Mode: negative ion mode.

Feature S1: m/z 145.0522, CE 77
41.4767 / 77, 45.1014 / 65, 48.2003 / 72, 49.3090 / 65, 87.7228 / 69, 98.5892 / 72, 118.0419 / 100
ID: The ion is C7H5N4-. This scan alone may not settle the call. Some main peaks are unassigned, so the spectrum may be mixed. Eluted at 19.9 min.

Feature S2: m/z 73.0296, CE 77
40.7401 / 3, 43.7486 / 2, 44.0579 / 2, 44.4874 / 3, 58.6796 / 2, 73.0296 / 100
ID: The ion is C3H5O2-. This scan alone may not settle the call. Eluted at 20.0 min.

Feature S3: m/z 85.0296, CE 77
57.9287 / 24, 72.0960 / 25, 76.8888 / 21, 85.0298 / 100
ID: Tentative composition C4H5O2-. Eluted at 19.9 min.

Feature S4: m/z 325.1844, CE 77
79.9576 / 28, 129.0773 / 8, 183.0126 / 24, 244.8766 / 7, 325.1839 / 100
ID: C18H29O3S-; most likely C18H30O3S as [M-H]-. No structure assigned. Eluted at 19.9 min.
Possible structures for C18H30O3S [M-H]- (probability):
2-dodecylbenzenesulfonic acid, CCCCCCCCCCCCc1ccccc1S(=O)(=O)O 0.37
4-dodecan-3-ylbenzenesulfonic acid, CCCCCCCCCC(CC)c1ccc(S(=O)(=O)O)cc1 0.03
something else 0.60
Peak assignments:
183.0126 = C8H7O3S- (loss of C10H22)
325.1839 = precursor

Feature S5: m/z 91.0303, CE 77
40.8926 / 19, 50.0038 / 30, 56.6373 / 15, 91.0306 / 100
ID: The ion is C5H3N2-. This scan alone may not settle the call. Eluted at 19.9 min.

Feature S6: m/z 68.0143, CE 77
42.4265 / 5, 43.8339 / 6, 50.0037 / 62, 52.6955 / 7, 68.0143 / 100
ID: C3H2NO-; most likely C3H3NO as [M-H]-. No structure assigned. This scan alone may not settle the call. Eluted at 19.9 min.
Peak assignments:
50.0037 = C3N- (loss of H2O)
68.0143 = precursor

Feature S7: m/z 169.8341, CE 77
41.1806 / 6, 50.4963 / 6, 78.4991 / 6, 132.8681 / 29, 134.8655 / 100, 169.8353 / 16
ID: Likely inorganic or metal-containing ion. This scan alone may not settle the call. Eluted at 20.0 min.

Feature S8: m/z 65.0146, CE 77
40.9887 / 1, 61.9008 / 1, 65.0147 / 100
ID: The ion is C3HN2-. Possibly formed in the source. Eluted at 20.0 min.

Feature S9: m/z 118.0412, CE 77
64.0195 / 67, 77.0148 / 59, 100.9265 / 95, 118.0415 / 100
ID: C6H4N3-; most likely C6H5N3 as [M-H]-. No structure assigned. Eluted at 19.9 min.
Possible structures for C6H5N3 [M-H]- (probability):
5-methyl-4-methylidenepyrazole-3-carbonitrile, C=C1C(C)=NN=C1C#N 0.06
3-methylpyrrolo[3,4-c]pyrazole, CC1=NN=C2C=NC=C12 0.04
something else 0.90
Peak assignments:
64.0195 = C4H2N- (loss of C2H2N2)
77.0148 = C4HN2- (loss of C2H3N)
118.0415 = precursor

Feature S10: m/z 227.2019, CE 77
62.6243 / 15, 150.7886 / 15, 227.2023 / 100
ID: The ion is C14H27O2-. This scan alone may not settle the call. Eluted at 20.0 min.

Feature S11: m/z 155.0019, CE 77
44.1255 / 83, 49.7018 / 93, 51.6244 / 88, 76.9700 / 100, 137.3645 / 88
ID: Tentative composition C3H7O5S-. This scan alone may not settle the call. Eluted at 19.9 min.

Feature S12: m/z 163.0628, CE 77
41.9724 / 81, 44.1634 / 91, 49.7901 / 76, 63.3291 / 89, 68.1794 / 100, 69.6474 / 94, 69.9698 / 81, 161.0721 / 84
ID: Tentative composition C7H7N4O-. This scan alone may not settle the call. Some main peaks are unassigned, so the spectrum may be mixed. Eluted at 19.9 min.

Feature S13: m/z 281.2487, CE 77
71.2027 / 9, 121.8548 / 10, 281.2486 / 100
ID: The ion is C18H33O2-. This scan alone may not settle the call. Eluted at 19.9 min.

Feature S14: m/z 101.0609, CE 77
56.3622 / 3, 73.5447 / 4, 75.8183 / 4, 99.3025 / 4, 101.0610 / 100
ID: The ion is C5H9O2-. This scan alone may not settle the call. Eluted at 20.0 min.

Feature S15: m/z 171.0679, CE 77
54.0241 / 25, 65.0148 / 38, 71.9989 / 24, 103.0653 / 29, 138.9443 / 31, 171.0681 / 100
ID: The ion is C9H7N4-. This scan alone may not settle the call. The spectrum may be mixed. Eluted at 19.9 min.

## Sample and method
Species: Escherichia coli
Mass spectrometer: Thermo Orbitrap Exploris 240
Time: 0 h
Material: bacterial cell pellet
Treatment: untreated growth control
Strain: clinical isolate
Data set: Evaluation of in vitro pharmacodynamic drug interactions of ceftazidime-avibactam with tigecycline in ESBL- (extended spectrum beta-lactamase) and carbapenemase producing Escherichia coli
